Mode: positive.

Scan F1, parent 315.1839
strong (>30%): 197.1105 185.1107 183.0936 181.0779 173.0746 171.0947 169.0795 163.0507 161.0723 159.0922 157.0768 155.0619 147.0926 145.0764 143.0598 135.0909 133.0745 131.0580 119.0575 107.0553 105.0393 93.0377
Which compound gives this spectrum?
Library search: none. No confident formula. Low-mass fragments fit 145.0764 C9H9N2+, 143.0598 C9H7N2+. Observed at 225 s.

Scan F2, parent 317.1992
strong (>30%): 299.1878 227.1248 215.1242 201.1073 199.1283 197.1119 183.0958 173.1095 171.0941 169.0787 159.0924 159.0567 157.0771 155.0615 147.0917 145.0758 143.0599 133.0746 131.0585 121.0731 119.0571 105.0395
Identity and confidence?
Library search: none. No confident formula. Losses from the precursor: H2O to 299.1878. Low-mass fragments fit 147.0917 C9H11N2+, 145.0758 C9H9N2+, 143.0599 C9H7N2+. Observed at 243 s.

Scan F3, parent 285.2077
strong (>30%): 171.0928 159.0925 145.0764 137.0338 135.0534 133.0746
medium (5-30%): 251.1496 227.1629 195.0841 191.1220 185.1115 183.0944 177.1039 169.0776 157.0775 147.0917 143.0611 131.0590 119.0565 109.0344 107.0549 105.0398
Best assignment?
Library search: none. No confident formula. Low-mass fragments fit 147.0917 C9H11N2+, 145.0764 C9H9N2+. Observed at 224 s.

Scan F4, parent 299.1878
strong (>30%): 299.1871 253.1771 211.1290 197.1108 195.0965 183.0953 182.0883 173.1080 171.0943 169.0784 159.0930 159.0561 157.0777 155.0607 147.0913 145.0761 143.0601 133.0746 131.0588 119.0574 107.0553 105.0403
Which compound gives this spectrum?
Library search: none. No confident formula. Low-mass fragments fit 173.1080 C11H13N2+, 155.0607 C10H7N2+, 147.0913 C9H11N2+, 145.0761 C9H9N2+, 143.0601 C9H7N2+. Observed at 235 s.

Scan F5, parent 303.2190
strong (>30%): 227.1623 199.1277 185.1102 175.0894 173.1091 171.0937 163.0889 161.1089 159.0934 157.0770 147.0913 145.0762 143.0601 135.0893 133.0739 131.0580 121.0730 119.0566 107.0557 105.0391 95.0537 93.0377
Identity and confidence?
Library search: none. No confident formula. Low-mass fragments fit 147.0913 C9H11N2+, 145.0762 C9H9N2+, 143.0601 C9H7N2+. Observed at 224 s.

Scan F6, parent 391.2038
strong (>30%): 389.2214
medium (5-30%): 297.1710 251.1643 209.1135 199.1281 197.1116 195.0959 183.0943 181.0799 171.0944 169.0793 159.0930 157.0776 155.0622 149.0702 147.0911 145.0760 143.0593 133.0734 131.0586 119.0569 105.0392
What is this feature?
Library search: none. No confident formula. Low-mass fragments fit 147.0911 C9H11N2+, 145.0760 C9H9N2+. Observed at 239 s.

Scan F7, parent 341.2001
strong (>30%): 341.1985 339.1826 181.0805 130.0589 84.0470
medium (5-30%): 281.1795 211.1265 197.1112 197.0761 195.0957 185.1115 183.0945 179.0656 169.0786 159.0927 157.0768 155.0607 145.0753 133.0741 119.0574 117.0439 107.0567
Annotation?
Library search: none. No confident formula. Low-mass fragments fit 155.0607 C10H7N2+. Observed at 238 s.

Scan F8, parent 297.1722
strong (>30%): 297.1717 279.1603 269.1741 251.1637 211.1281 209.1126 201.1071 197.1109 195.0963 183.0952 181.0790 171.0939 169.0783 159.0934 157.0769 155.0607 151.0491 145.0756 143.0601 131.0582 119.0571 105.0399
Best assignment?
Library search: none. No confident formula. Losses from the precursor: H2O to 279.1603. Low-mass fragments fit 155.0607 C10H7N2+, 145.0756 C9H9N2+, 143.0601 C9H7N2+. Observed at 228 s.

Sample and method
Species: Sarcophyton glaucum
Instrument: maXis
Run details: material: soft coral tissue, dried; genotype: clade F; latitude and longitude as deposited: 7.54 N, 134.47 E; extract: dichloromethane-methanol (1:1); method: C18 reverse phase, ESI positive, maXis
Title: Sarcophyton coral samples from Palau
Tags: coral
